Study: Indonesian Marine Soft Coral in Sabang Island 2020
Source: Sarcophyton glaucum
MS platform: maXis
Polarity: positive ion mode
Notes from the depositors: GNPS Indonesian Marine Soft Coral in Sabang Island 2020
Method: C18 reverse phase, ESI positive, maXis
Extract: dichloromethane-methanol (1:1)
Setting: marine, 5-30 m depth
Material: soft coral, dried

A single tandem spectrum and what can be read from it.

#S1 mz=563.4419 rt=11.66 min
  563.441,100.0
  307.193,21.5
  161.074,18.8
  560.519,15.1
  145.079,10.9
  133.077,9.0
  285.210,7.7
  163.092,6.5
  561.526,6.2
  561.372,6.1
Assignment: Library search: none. No confident formula.
